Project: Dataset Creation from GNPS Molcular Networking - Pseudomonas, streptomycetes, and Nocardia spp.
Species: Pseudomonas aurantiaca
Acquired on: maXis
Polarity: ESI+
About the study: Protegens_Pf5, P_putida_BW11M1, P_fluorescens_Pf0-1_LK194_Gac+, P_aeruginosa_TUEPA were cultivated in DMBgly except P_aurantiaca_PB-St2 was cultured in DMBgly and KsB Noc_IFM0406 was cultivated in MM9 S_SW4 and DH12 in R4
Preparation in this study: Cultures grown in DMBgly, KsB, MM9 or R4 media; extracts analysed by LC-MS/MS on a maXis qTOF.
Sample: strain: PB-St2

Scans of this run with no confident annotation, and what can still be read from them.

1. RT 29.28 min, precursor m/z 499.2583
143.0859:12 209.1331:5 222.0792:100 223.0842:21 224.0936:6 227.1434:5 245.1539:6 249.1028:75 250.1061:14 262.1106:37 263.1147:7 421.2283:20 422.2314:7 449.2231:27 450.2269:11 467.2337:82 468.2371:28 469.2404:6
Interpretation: Losses from the precursor: CH4O to 467.2337. By mass alone: 143.0859 C11H11+.

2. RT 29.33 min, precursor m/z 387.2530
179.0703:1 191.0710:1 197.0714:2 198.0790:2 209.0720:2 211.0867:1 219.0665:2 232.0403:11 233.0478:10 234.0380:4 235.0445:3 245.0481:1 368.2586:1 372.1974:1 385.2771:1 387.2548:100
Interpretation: Best ion formula, uncertain: C19H40NaO4S+. Another ion of the same compound would help confirm this.

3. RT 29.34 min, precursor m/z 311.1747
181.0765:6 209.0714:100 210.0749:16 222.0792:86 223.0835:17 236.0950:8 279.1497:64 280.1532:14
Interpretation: Ion C19H23N2O2+, likely [M+H]+ of C19H22N2O2; structure open.
Peak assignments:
- 181.0765 C12H9N2+
- 209.0714 C13H9N2O+
- 222.0792 C14H10N2O+•
- 279.1497 C18H19N2O+

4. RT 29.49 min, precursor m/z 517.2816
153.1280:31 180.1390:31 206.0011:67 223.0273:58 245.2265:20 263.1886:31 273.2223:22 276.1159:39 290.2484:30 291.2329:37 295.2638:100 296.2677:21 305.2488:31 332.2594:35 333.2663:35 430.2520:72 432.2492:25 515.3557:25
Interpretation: By mass alone: 153.1280 C10H17O+.

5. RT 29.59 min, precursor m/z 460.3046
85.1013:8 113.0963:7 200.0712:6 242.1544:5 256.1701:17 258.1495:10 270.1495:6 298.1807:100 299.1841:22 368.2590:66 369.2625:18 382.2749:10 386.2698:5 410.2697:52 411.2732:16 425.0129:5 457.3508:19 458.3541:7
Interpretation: Ion C27H42NO5+, likely [M+H]+ of C27H41NO5; structure open.
Peak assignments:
- 85.1013 C6H13+
- 113.0963 C7H13O+
- 200.0712 C12H10NO2+
- 242.1544 C16H20NO+
- 256.1701 C17H22NO+
- 258.1495 C16H20NO2+
- 270.1495 C17H20NO2+
- 298.1807 C19H24NO2+
- 368.2590 C24H34NO2+
- 382.2749 C25H36NO2+
- 386.2698 C24H36NO3+
- 410.2697 C26H36NO3+

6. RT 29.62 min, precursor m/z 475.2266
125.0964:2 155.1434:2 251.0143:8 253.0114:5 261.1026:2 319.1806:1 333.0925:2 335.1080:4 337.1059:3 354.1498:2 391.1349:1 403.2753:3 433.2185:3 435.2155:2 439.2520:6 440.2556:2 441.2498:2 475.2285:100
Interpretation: Losses from the precursor: HCl to 439.2520, C2H2O to 433.2185.

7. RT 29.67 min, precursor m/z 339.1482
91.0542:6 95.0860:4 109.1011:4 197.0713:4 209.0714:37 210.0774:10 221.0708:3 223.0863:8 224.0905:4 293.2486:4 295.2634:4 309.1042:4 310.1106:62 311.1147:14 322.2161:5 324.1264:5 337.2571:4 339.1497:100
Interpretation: Candidate ion formulas, none certain: C23H19N2O+ (score 0.39, explains 62%); C19H25NaO2P+ (score 0.10, explains 64%). By mass alone: 109.1011 C8H13+, 95.0860 C7H11+, 91.0542 C7H7+.

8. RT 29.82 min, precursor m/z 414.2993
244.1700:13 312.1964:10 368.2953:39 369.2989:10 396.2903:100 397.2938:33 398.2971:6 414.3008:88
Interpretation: Ion C26H40NO3+, likely [M+H]+ of C26H39NO3; structure open.
Peak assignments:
- 244.1700 C16H22NO+
- 312.1964 C20H26NO2+
- 368.2953 C25H38NO+
- 396.2903 C26H38NO2+
- 414.3008 precursor

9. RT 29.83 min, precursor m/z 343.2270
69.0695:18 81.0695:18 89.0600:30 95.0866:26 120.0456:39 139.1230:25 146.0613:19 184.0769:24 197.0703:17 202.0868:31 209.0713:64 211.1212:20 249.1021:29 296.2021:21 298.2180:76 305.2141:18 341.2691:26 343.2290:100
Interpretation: By mass alone: 139.1230 C8H15N2+, 95.0866 C7H11+, 89.0600 C4H9O2+, 81.0695 C6H9+, 69.0695 C5H9+.

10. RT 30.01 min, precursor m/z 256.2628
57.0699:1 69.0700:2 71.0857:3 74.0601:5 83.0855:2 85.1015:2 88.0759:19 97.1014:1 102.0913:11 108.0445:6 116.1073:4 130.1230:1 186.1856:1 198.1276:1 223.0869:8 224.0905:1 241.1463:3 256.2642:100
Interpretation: [M+H]+ of C16H33NO; probably Palmitamide, CCCCCCCCCCCCCCCC(N)=O or a near isomer.
Ranked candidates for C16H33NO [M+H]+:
- 84% Palmitamide, CCCCCCCCCCCCCCCC(N)=O
- 16% not listed
Peak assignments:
- 57.0699 C4H9+
- 69.0700 C5H9+
- 71.0857 C5H11+
- 74.0601 C3H8NO+
- 83.0855 C6H11+
- 85.1015 C6H13+
- 88.0759 C4H10NO+
- 97.1014 C7H13+
- 102.0913 C5H12NO+
- 116.1073 C6H14NO+
- 130.1230 C7H16NO+
- 186.1856 C11H24NO+
- 256.2642 precursor

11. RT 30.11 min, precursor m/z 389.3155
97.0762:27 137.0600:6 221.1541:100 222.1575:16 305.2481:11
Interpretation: Candidate ion formulas, none certain: C24H41N2O2+ (score 0.70, explains 75%). The first would be C24H40N2O2 as [M+H]+. If C24H41N2O2+: fragment formulas: 305.2481 C20H33O2+, 221.1541 C14H21O2+, 137.0600 C8H9O2+, 97.0762 C5H9N2+.

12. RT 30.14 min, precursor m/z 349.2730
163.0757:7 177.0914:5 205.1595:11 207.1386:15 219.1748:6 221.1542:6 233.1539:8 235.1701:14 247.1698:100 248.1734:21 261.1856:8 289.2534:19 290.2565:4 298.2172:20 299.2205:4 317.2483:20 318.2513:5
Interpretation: Best ion formula, uncertain: C22H37O3+.
Peak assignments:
- 163.0757 C10H11O2+
- 177.0914 C11H13O2+
- 205.1595 C14H21O+
- 207.1386 C13H19O2+
- 219.1748 C15H23O+
- 221.1542 C14H21O2+
- 233.1539 C15H21O2+
- 235.1701 C15H23O2+
- 247.1698 C16H23O2+
- 261.1856 C17H25O2+
- 289.2534 C20H33O+
- 317.2483 C21H33O2+

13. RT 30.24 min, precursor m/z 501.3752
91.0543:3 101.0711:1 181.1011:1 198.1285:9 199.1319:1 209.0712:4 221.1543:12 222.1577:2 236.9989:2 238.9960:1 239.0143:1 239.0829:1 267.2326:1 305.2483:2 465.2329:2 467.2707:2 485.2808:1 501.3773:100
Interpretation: By mass alone: 101.0711 C4H9N2O+, 91.0543 C7H7+.

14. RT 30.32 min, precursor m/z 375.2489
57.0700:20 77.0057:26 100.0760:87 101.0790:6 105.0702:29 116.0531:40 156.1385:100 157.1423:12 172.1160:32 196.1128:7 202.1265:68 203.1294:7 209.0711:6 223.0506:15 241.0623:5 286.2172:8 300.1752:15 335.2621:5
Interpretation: By mass alone: 105.0702 C8H9+, 57.0700 C4H9+.

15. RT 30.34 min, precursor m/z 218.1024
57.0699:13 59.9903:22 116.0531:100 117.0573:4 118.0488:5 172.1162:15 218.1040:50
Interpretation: Ion C10H20NS2+, likely [M+H]+ of C10H19NS2; structure open.
Peak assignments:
- 57.0699 C4H9+
- 59.9903 CH2NS+
- 116.0531 C5H10NS+
- 172.1162 C9H18NS+
- 218.1040 precursor

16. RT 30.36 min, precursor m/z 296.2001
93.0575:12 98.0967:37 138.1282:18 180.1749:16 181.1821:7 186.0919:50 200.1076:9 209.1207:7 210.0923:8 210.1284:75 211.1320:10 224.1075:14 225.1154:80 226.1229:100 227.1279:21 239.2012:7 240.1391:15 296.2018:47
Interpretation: Best ion formula, uncertain: C20H26NO+.
Peak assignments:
- 93.0575 C6H7N+•
- 98.0967 C6H12N+
- 138.1282 C9H16N+
- 180.1749 C12H22N+
- 186.0919 C12H12NO+
- 200.1076 C13H14NO+
- 210.0923 C14H12NO+
- 210.1284 C15H16N+
- 224.1075 C15H14NO+
- 225.1154 C15H15NO+•
- 226.1229 C15H16NO+
- 240.1391 C16H18NO+
- 296.2018 precursor

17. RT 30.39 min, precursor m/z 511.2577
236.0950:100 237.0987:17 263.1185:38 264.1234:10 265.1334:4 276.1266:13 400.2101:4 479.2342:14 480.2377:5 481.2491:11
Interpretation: Losses from the precursor: CH2O to 481.2491, CH4O to 479.2342.

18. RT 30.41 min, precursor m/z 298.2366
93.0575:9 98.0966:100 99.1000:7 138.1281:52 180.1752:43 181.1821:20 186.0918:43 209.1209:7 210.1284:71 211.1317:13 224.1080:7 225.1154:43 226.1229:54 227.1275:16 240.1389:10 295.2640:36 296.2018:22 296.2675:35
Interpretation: Ion C17H32NO3+, likely [M+H]+ of C17H31NO3; structure open. Much of the strong signal is not assigned to this ion.

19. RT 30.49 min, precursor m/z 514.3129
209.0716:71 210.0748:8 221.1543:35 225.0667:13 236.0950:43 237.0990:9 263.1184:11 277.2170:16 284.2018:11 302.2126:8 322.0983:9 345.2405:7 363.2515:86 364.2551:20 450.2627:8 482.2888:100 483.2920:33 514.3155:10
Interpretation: Ion C28H45NNaO6+, likely [M+Na]+ of C28H45NO6; structure open.
Peak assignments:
- 221.1543 C14H21O2+
- 277.2170 C18H29O2+
- 284.2018 C19H26NO+
- 302.2126 C19H28NO2+
- 345.2405 C20H34NaO3+
- 482.2888 C27H41NNaO5+
- 514.3155 precursor

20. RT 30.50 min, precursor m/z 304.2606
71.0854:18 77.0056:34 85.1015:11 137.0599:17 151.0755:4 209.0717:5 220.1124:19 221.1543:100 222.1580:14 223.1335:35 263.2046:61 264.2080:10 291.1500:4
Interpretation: The ion is C18H35NNaO+. Another ion of the same compound would help confirm this. Much of the strong signal is not assigned to this ion.

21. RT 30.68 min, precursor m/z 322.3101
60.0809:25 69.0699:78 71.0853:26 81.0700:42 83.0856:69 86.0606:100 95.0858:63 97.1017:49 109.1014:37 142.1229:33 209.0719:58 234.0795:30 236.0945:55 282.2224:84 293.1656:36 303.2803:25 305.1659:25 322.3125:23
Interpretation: Tentatively N-propan-2-yloctadeca-9,12-dienamide, CCCCCC=CCC=CCCCCCCCC(=O)NC(C)C or a related isomer (C21H39NO, [M+H]+). Class: Fatty Acyls.
Ranked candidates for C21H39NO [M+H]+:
- 29% N-propan-2-yloctadeca-9,12-dienamide, CCCCCC=CCC=CCCCCCCCC(=O)NC(C)C
- 4% N-propyloctadeca-9,12-dienamide, CCCCCC=CCC=CCCCCCCCC(=O)NCCC
- 67% not listed
Peak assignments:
- 60.0809 C3H10N+
- 69.0699 C5H9+
- 71.0853 C5H11+
- 81.0700 C6H9+
- 83.0856 C6H11+
- 86.0606 C4H8NO+
- 95.0858 C7H11+
- 97.1017 C7H13+
- 109.1014 C8H13+
- 142.1229 C8H16NO+
- 322.3125 precursor

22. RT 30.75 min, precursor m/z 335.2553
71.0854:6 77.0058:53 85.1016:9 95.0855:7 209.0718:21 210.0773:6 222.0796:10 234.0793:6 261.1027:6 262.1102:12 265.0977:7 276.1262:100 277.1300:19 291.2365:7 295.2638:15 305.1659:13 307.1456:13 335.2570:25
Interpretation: Probably not a sample metabolite as such: calcium adduct ion, CaC15H39N2O3+.

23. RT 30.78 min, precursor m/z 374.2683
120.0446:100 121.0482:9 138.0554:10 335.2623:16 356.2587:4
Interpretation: A weak lead: FA 16:1 amide of 2-aminobenzoic acid, C23H35NO3, [M+H]+.
Peak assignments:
- 120.0446 C7H6NO+
- 138.0554 C7H8NO2+
- 356.2587 C23H34NO2+

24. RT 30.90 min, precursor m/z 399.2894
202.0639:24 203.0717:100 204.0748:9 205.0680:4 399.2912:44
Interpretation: Candidate ion formulas, none certain: C21H44NaO3S+ (score 0.08, explains 95%).

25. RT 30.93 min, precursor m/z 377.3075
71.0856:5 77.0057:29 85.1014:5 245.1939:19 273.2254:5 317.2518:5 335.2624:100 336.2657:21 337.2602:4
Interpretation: Candidate ion formulas, none certain: C21H45O3S+ (score 0.60, explains 72%). The first would be C21H44O3S as [M+H]+. If C21H45O3S+: main product ions: 335.2624 C18H39O3S+, 317.2518 C18H37O2S+, 273.2254 C16H33OS+, 245.1939 C14H29OS+, 85.1014 C6H13+, 77.0057 C2H5OS+, 71.0856 C5H11+. Losses from the precursor: C3H6 to 335.2624.
